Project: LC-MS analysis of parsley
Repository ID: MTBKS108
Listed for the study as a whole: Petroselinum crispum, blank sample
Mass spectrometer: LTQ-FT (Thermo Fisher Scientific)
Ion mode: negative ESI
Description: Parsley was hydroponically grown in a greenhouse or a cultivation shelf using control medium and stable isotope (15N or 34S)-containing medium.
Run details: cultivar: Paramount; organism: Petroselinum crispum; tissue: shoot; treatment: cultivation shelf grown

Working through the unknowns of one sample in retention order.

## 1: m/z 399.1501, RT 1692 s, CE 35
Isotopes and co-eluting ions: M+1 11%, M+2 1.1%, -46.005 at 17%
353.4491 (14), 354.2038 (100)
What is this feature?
Best ion formula, uncertain: C15H27O12-. This ion alone may not settle the call. Much of the strong signal is not assigned to this ion.

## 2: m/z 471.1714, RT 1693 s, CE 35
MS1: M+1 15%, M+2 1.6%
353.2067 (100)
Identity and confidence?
Best ion formula, uncertain: C18H31O14-. This scan alone may not settle the call. Much of the strong signal is not assigned to this ion.

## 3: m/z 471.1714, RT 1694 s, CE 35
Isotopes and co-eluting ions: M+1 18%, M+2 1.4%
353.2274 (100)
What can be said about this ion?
Best ion formula, uncertain: C18H31O14-. This scan alone may not settle the call. Much of the strong signal is not assigned to this ion.

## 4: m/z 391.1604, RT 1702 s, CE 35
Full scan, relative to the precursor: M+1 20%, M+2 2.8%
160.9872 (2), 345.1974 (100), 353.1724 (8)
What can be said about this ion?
Best ion formula, uncertain: C17H27O10-. This scan alone may not settle the call. Much of the strong signal is not assigned to this ion.

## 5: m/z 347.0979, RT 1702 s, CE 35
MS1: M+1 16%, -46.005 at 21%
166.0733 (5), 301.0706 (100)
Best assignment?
Best ion formula, uncertain: C14H19O10-. This scan alone may not settle the call. Much of the strong signal is not assigned to this ion.

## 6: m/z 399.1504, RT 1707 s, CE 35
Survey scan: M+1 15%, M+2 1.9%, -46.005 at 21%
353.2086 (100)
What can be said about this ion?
The ion is C15H27O12-. This scan alone may not settle the call. Much of the strong signal is not assigned to this ion.

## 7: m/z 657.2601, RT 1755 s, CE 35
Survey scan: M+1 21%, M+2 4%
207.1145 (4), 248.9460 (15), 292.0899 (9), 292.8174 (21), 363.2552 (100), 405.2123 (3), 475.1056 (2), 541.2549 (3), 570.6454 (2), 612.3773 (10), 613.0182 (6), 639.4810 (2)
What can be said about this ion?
Tentative formulas, best first: C32H41N4O9S- 0.11. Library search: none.

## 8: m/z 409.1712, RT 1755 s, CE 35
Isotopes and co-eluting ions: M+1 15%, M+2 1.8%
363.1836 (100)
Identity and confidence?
Best ion formula, uncertain: C17H29O11-. This scan alone may not settle the call. Much of the strong signal is not assigned to this ion.

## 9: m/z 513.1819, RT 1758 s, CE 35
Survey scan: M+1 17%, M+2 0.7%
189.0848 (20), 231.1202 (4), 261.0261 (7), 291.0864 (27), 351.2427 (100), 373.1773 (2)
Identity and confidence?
The ion is C20H33O15-. This scan alone may not settle the call. Much of the strong signal is not assigned to this ion.

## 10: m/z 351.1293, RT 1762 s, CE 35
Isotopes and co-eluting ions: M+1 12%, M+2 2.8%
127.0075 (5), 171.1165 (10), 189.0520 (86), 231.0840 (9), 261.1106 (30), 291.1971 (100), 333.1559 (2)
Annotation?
Best ion formula, uncertain: C14H23O10-. This scan alone may not settle the call. Much of the strong signal is not assigned to this ion.

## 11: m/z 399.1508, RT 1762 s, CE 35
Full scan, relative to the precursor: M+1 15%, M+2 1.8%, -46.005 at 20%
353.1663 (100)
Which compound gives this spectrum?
The ion is C15H27O12-. This scan alone may not settle the call. Much of the strong signal is not assigned to this ion.

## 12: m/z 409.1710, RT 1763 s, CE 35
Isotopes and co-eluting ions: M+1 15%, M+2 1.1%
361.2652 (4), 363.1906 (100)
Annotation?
The ion is C17H29O11-. This scan alone may not settle the call. Much of the strong signal is not assigned to this ion.

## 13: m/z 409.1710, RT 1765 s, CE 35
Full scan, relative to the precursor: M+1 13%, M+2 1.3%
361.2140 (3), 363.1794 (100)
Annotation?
The ion is C17H29O11-. This scan alone may not settle the call. Much of the strong signal is not assigned to this ion.

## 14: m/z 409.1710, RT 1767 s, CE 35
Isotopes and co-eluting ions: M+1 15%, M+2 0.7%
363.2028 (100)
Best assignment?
The ion is C17H29O11-. This scan alone may not settle the call. Much of the strong signal is not assigned to this ion.

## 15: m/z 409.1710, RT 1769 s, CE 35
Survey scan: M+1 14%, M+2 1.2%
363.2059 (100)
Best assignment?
The ion is C17H29O11-. This scan alone may not settle the call. Much of the strong signal is not assigned to this ion.

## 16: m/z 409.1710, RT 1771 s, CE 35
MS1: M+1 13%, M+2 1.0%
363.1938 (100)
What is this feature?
Best ion formula, uncertain: C17H29O11-. This scan alone may not settle the call. Much of the strong signal is not assigned to this ion.

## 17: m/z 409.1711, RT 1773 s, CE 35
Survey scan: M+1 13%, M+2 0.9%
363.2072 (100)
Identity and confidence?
Best ion formula, uncertain: C17H29O11-. This scan alone may not settle the call. Much of the strong signal is not assigned to this ion.

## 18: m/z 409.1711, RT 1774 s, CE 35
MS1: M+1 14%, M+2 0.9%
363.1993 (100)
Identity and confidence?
Best ion formula, uncertain: C17H29O11-. This scan alone may not settle the call. Much of the strong signal is not assigned to this ion.

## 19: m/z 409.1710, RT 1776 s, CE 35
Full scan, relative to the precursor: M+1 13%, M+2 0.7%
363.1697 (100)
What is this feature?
Best ion formula, uncertain: C17H29O11-. This scan alone may not settle the call.

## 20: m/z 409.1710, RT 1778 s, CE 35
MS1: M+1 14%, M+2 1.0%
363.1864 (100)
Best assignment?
Best ion formula, uncertain: C17H29O11-. This scan alone may not settle the call. Much of the strong signal is not assigned to this ion.

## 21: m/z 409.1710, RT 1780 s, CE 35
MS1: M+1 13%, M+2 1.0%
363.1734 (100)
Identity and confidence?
Best ion formula, uncertain: C17H29O11-. This scan alone may not settle the call. Much of the strong signal is not assigned to this ion.

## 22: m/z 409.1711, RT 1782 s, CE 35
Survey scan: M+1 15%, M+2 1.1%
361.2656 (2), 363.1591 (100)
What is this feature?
Best ion formula, uncertain: C17H29O11-. Much of the strong signal is not assigned to this ion.

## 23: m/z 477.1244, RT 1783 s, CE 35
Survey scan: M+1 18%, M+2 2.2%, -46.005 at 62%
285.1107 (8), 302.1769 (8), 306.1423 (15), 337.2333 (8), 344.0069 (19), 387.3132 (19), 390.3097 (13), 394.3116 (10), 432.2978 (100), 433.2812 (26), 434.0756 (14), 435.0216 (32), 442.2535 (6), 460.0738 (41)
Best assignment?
Best ion formula, uncertain: C19H25O14-. This ion alone may not settle the call. Much of the strong signal is not assigned to this ion.

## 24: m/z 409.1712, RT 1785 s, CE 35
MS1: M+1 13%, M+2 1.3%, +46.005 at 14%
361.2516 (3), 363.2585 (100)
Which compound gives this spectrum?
Best ion formula, uncertain: C17H29O11-. This scan alone may not settle the call. Much of the strong signal is not assigned to this ion.

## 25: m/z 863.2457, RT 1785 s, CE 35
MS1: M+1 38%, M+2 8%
431.1727 (100, C23H27O8-)
What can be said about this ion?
Likely formula C18H24O12 ([2M-H]-, ion C36H47O24-). This ion alone may not settle the call. Estimated probability 0.77.

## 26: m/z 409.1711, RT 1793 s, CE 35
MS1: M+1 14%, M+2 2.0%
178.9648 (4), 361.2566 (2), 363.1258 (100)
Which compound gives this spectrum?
Best ion formula, uncertain: C17H29O11-. This scan alone may not settle the call. Much of the strong signal is not assigned to this ion.

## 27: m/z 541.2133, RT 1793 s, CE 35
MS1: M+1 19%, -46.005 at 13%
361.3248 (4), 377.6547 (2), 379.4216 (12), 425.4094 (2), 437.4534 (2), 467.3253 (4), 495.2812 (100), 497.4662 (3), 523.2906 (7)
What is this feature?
Best ion formula, uncertain: C22H37O15-. This scan alone may not settle the call. Much of the strong signal is not assigned to this ion.

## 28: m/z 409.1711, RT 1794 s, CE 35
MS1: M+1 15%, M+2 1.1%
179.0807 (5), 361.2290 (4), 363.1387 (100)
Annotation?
Best ion formula, uncertain: C17H29O11-. This scan alone may not settle the call. Much of the strong signal is not assigned to this ion.

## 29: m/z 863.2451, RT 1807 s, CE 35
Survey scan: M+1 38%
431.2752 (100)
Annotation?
Likely formula C18H24O12 ([2M-H]-, ion C36H47O24-). This ion alone may not settle the call. Estimated probability 0.70.
